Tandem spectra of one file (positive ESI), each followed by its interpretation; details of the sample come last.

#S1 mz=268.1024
202.0715[31](C8H12NO5+ loss of CH6O3)  186.0761[62](C8H12NO4+ loss of CH6O4)  156.0643[36](C7H10NO3+ loss of C2H8O5)  130.0492[35](C5H8NO3+ loss of C4H10O5)  118.0487[62](C4H8NO3+ loss of C5H10O5)  112.0382[33](C5H6NO2+ loss of C4H12O6)  106.0479[77]  97.0293[100](C5H5O2+ loss of C4H13NO6)  88.0374[29]  60.0459[48].
-> Best ion formula, uncertain: C9H18NO8+. Estimated probability 0.86. Eluted at 40.6 min.
Ranked candidates for C9H17NO8 [M+H]+: 0.25 Neuraminic acid, NC1C(O)CC(O)(C(=O)O)OC1C(O)C(O)CO; 0.12 5-amino-4,6,7,8,9-pentahydroxy-2-oxononanoic acid, NC(C(O)CC(=O)C(=O)O)C(O)C(O)C(O)CO; 0.06 N-(1-Deoxy-1-fructosyl)serine, O=C(O)C(CO)NCC1(O)OC(CO)C(O)C1O; 0.57 none of these

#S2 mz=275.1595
257.2652[26]  173.1236[30]  130.0839[44]  128.1064[39](C7H14NO+ loss of C5H9NO4)  112.1121[29](C7H14N+ loss of C5H9NO5)  85.0645[20](C5H9O+ loss of C7H14N2O4)  84.0810[100](C5H10N+ loss of C7H13NO5)  71.0693[26]  57.0700[24](C4H9+)  43.0187[17](C2H3O+).
-> Likely formula C12H22N2O5 ([M+H]+, ion C12H23N2O5+). This scan alone may not settle the call. Estimated probability 0.74. Eluted at 46.7 min.

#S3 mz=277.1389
260.1104[30]  242.1030[15](C11H16NO5+ loss of H2O + NH3)  241.1168[11](C11H17N2O4+ loss of 2 H2O)  143.0820[10](C6H11N2O2+ loss of C5H10O4)  116.0706[52](C5H10NO2+ loss of C6H11NO4)  98.0597[21](C5H8NO+ loss of C6H13NO5)  81.0345[11](C5H5O+ loss of C6H16N2O5)  72.0818[21](C4H10N+)  70.0653[100](C4H8N+)  68.0488[10](C4H6N+).
-> Composition C11H21N2O6+; not identified further. Estimated probability 0.98. Eluted at 57.9 min.
Ranked candidates for C11H22N2O7 [M+H-H2O]+: 0.30 NCCCC(NCC(=O)C(O)C(O)C(O)CO)C(=O)O; 0.07 NC(CCCNCC(=O)C(O)C(O)C(O)CO)C(=O)O (in silico); 0.03 NC(CCCNCC1(O)OCC(O)C(O)C1O)C(=O)O; 0.60 none of these

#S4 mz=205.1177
146.0697[5]  132.0638[10]  131.0465[17]  121.0257[8]  116.0698[21](C5H10NO2+ loss of C3H7NO2)  100.0414[11]  72.0807[100](C4H10N+ loss of C4H7NO4)  57.0586[14].
-> Likely formula C8H16N2O4 ([M+H]+, ion C8H17N2O4+). Class: Carboxylic acids and derivatives. This scan alone may not settle the call. Estimated probability 0.91. Eluted at 46.3 min.

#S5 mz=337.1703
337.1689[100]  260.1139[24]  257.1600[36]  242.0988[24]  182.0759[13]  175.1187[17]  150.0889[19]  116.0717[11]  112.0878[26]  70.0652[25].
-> Precursor loses C6H10O5 to 175.1187. Small ions: 70.0652 C4H8N+. Formula candidates: C12H25N4O7+, score 0.17. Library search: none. Eluted at 53.3 min.

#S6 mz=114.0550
86.0709[11]  84.0110[5]  72.9598[3]  59.0120[4]  58.0303[11]  56.9643[13]  56.0502[100](C3H6N+ loss of C2H2O2)  55.9569[3]  41.0397[7](C3H5+ loss of C2H3NO2).
-> Composition C5H8NO2+; not identified further. This scan alone may not settle the call. Estimated probability 0.96. Eluted at 63.8 min.

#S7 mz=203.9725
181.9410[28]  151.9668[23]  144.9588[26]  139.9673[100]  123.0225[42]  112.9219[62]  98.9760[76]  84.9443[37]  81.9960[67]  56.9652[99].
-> Reads as inorganic or metal-containing ion. Estimated probability 0.80. Eluted at 63.8 min.

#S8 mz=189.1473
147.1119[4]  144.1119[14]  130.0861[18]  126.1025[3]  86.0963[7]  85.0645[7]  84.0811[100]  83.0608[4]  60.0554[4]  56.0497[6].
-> Small ions: 144.1119 C6H14N3O+. No confident formula. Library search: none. Eluted at 43.6 min.

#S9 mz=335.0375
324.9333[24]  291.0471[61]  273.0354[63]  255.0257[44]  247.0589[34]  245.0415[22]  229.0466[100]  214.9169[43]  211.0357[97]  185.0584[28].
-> Precursor loses CO2 to 291.0471. Formula candidates: C9H12N4O8P+, score 0.19. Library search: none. Eluted at 63.8 min.

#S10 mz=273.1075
208.0585[78]  201.0544[71]  162.0531[51]  130.0500[100](C5H8NO3+ loss of C6H9NO3)  129.0682[65]  97.0288[93](C5H5O2+ loss of C6H12N2O4)  85.0284[59](C4H5O2+ loss of C7H12N2O4)  84.0434[54](C4H6NO+ loss of C7H11NO5)  81.0332[72](C5H5O+ loss of C6H12N2O5)  70.0640[61](C4H8N+).
-> Best ion formula, uncertain: C11H17N2O6+. Estimated probability 0.61. Eluted at 40.7 min.

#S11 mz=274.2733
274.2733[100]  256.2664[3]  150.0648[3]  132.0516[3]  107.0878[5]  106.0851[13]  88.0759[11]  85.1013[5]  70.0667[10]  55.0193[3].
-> Likely formula C16H35NO2 ([M+H]+, ion C16H36NO2+). Eluted at 57.7 min.

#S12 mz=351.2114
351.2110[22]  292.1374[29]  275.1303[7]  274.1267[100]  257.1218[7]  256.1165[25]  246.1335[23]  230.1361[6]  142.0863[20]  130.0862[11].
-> Precursor loses C3H9N to 292.1374. Formula candidates: C15H31N2O7+, score 0.16. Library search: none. Eluted at 48.8 min.

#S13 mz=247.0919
160.0571[20]  146.0439[17](C5H8NO4+ loss of C4H7NO2)  143.0840[10]  132.0655[100](C5H10NO3+ loss of C4H5NO3)  124.0865[13]  114.0550[21](C5H8NO2+ loss of C4H7NO4)  106.0866[8](C4H12NO2+ loss of C5H3NO4)  102.0520[8]  88.0389[24](C3H6NO2+ loss of C6H9NO4)  86.0608[18](C4H8NO+ loss of C5H7NO5).
-> Likely formula C9H14N2O6 ([M+H]+, ion C9H15N2O6+). Class: Carboxylic acids and derivatives. Estimated probability 0.73. Eluted at 60.9 min.
Ranked candidates: 0.17 O=C(O)CN(CO)CCN(CC(=O)O)CC(=O)O as [M+H-H2O]+; 0.11 O=C(O)CN(CCN1COC(=O)C1)CC(=O)O as [M+H]+ (in silico); 0.04 C=[N+](CCN(CC(=O)O)CC(=O)O)CC(=O)O as [M]+; 0.68 none of these

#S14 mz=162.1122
162.1120[31](precursor)  103.0387[33](C4H7O3+ loss of C3H9N)  102.0899[52]  85.0837[35]  85.0284[100](C4H5O2+ loss of C3H11NO)  60.0803[77](C3H10N+ loss of C4H6O3)  58.0642[38](C3H8N+ loss of C4H8O3)  57.0330[28](C3H5O+ loss of C4H11NO2)  56.0490[23](C3H6N+ loss of C4H10O3)  43.0179[67](C2H3O+ loss of C5H13NO2).
-> Composition C7H16NO3+; not identified further. Class: Organonitrogen compounds. This scan alone may not settle the call. Estimated probability 0.96. Eluted at 42.3 min.

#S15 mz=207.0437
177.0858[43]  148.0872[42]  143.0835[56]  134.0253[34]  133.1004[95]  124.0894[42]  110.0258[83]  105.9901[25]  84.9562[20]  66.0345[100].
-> Best ion formula, uncertain: C14H7O2+. Possibly formed in the source. Some main peaks are unassigned, so the spectrum may be mixed. Eluted at 63.9 min.

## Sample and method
Organism or sample type: Homo sapiens
Instrument: 6545 Q-TOF LC/MS
Sample metadata: dose: 15 uL injection
Data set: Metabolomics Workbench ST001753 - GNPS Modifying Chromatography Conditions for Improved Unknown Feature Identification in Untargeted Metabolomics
